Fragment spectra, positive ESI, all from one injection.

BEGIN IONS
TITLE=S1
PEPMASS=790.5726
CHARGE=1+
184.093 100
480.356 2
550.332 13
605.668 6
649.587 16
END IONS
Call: Ion formula probably C46H81NO7P+. This scan alone may not settle the call. RT = 19.2 min

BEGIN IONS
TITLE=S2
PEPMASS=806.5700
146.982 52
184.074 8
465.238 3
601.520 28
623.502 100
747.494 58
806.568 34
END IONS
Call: Probably PC 36:3, C44H82NO8P, as [M+Na]+. (p = 0.84). RT = 19.2 min.
Peak formulas, by exact mass: 806.568 C44H82NNaO8P+ precursor | 747.494 C41H73NaO8P+ | 146.982 C2H5NaO4P+

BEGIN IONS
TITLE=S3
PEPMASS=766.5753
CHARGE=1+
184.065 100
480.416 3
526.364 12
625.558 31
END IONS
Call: Ion formula probably C44H81NO7P+. (p = 0.72). RT = 19.6 min.
Peak formulas, by exact mass: 625.558 C42H73O3+ | 526.364 C29H53NO5P+

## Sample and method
Organism: Homo sapiens
Instrument: LTQ Velos ETD
Material: blood plasma
Clinical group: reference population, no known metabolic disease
Method: LC-MS/MS lipidomics positive mode
Dataset: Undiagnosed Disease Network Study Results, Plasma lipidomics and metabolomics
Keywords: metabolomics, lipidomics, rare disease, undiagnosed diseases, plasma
